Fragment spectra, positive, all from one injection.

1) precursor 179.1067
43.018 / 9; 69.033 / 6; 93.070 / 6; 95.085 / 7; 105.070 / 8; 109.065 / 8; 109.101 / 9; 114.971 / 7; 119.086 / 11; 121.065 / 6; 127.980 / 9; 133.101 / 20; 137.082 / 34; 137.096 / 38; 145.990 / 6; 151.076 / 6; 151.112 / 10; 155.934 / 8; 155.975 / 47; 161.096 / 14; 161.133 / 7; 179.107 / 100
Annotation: Ion formula C11H15O2+; adduct and structure open. Confidence 0.99. Observed at 0.4 min.
Peaks:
  43.018 C2H3O+
  69.033 C4H5O+
  93.070 C7H9+ (C4H6O2 lost)
  95.085 C7H11+ (C4H4O2 lost)
  105.070 C8H9+ (C3H6O2 lost)
  109.065 C7H9O+ (C4H6O lost)
  109.101 C8H13+ (C3H2O2 lost)
  119.086 C9H11+ (C2H4O2 lost)
  121.065 C8H9O+ (C3H6O lost)
  133.101 C10H13+ (CH2O2 lost)
  137.096 C9H13O+ (C2H2O lost)
  151.076 C9H11O2+ (C2H4 lost)
  151.112 C10H15O+ (CO lost)
  161.096 C11H13O+ (H2O lost)
  179.107 precursor

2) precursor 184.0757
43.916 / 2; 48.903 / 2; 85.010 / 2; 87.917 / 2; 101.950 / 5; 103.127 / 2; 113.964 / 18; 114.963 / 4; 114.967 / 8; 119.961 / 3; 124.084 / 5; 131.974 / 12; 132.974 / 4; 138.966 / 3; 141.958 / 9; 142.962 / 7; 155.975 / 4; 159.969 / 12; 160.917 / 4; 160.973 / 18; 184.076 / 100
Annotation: Reads as inorganic or metal-containing ion. Confidence 0.80. Observed at 0.4 min.

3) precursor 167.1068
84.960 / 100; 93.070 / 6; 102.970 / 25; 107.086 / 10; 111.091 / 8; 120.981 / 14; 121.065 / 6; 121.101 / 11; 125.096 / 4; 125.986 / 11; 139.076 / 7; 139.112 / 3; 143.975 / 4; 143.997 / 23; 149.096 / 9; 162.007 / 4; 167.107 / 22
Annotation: Tentative composition C10H15O2+. Much of the strong signal is not assigned to this ion. Observed at 0.4 min.

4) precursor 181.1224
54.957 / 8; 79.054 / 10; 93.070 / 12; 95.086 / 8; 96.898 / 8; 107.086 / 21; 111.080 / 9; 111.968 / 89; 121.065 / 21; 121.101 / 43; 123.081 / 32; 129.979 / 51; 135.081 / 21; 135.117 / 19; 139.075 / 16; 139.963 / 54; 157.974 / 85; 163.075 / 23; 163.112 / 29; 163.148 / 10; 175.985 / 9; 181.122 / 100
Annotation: Likely formula C11H16O2 ([M+H]+, ion C11H17O2+). Observed at 0.4 min.

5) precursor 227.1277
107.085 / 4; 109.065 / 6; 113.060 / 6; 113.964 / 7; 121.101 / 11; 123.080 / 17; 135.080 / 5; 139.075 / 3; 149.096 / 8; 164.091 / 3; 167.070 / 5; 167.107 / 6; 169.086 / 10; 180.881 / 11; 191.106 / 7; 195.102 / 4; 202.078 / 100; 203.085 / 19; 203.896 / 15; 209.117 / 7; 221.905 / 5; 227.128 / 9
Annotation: Likely formula C12H18O4 ([M+H]+, ion C12H19O4+). Much of the strong signal is not assigned to this ion. Observed at 0.4 min.

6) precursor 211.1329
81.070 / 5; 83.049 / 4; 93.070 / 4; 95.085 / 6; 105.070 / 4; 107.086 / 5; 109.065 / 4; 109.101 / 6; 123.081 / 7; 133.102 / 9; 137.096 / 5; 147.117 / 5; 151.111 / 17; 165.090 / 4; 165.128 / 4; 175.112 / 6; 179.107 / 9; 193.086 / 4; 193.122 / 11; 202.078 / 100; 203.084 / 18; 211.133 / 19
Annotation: Likely formula C12H18O3 ([M+H]+, ion C12H19O3+). Much of the strong signal is not assigned to this ion. Observed at 0.4 min.

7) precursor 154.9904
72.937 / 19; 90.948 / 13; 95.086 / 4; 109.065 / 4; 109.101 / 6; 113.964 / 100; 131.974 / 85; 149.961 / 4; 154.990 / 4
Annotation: Reads as inorganic or metal-containing ion. Confidence 0.80. Observed at 0.4 min.

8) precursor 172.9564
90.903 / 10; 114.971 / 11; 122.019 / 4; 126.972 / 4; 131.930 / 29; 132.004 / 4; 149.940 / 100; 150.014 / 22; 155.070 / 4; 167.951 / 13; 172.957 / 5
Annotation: Reads as inorganic or metal-containing ion. Confidence 0.80. Observed at 0.4 min.

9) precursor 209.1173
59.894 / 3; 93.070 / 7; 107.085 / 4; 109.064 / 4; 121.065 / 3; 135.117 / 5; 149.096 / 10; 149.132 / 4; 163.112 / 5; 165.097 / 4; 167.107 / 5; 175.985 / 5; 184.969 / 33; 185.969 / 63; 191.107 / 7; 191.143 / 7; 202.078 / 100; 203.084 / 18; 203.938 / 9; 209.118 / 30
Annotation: Ion formula C12H17O3+; adduct and structure open. Much of the strong signal is not assigned to this ion. Observed at 0.4 min.

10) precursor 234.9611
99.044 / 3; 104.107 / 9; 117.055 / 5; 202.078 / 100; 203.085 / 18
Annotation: Reads as inorganic or metal-containing ion. This scan alone may not settle the call. Confidence 0.78. Observed at 0.5 min.

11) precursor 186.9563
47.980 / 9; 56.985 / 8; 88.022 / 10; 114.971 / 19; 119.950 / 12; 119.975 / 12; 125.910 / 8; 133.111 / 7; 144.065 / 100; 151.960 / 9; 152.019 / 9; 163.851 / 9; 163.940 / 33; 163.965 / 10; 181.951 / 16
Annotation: Reads as inorganic or metal-containing ion. Confidence 0.65. Observed at 0.5 min.

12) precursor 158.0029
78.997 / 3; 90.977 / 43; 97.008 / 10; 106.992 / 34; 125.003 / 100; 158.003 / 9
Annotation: Reads as inorganic or metal-containing ion. This scan alone may not settle the call. Confidence 0.78. Observed at 0.5 min.

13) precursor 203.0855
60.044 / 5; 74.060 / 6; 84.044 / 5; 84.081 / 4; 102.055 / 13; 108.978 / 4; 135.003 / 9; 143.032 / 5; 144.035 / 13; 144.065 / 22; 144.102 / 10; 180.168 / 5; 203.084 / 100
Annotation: By mass alone: 144.102 C7H14NO2+, 102.055 C4H8NO2+, 84.081 C5H10N+, 84.044 C4H6NO+, 74.060 C3H8NO+, 60.044 C2H6NO+. Often a marker: 84.081 (lysine or pipecolate immonium), 84.044 (glutamate or glutamine fragment); isomers are possible. No formula scored well. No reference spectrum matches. Observed at 0.5 min.

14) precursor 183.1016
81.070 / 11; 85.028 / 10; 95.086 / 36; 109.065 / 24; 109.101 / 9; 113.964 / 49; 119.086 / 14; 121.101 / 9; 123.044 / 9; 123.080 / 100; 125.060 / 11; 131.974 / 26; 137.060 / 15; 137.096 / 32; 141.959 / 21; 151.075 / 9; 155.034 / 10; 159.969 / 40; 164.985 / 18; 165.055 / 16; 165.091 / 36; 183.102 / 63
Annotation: Likely formula C10H14O3 ([M+H]+, ion C10H15O3+). This scan alone may not settle the call. Confidence 0.76. Observed at 0.6 min.
Peaks:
  81.070 C6H9+
  85.028 C4H5O2+ (C6H10O lost)
  95.086 C7H11+ (C3H4O3 lost)
  109.065 C7H9O+ (C3H6O2 lost)
  109.101 C8H13+ (C2H2O3 lost)
  119.086 C9H11+ (CH2O2 + H2O lost)
  121.101 C9H13+ (CH2O3 lost)
  123.044 C7H7O2+ (C3H8O lost)
  125.060 C7H9O2+ (C3H6O lost)
  137.060 C8H9O2+ (C2H6O lost)
  137.096 C9H13O+ (CH2O2 lost)
  151.075 C9H11O2+ (CH4O lost)
  165.091 C10H13O2+ (H2O lost)
  183.102 precursor

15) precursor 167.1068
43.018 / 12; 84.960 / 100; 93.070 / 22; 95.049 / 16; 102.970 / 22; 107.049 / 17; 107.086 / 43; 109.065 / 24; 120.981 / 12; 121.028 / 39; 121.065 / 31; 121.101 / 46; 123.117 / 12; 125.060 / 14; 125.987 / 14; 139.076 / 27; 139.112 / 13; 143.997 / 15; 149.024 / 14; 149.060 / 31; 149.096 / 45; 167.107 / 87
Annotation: Ion formula C10H15O2+; adduct and structure open. Confidence 1.00. Observed at 0.6 min.
Peaks:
  43.018 C2H3O+
  93.070 C7H9+ (C3H6O2 lost)
  95.049 C6H7O+ (C4H8O lost)
  107.049 C7H7O+ (C3H8O lost)
  107.086 C8H11+ (C2H4O2 lost)
  109.065 C7H9O+ (C3H6O lost)
  121.065 C8H9O+ (C2H6O lost)
  121.101 C9H13+ (CH2O2 lost)
  123.117 C9H15+ (CO2 lost)
  125.060 C7H9O2+ (C3H6 lost)
  139.076 C8H11O2+ (C2H4 lost)
  139.112 C9H15O+ (CO lost)
  149.096 C10H13O+ (H2O lost)
  167.107 precursor

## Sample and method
Listed for the study as a whole: Synechococcus, environmental samples
Instrument: Orbitrap Exploris 480
Preparation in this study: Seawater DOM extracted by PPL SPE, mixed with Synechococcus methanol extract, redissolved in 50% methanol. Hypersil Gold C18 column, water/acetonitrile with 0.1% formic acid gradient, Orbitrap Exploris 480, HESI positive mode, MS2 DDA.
Material: DOM extract with low algal extract (5 ug)
Method: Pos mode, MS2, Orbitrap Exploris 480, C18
Study: DOM Interlab Ring Trial LCMS - Lab 26
MassIVE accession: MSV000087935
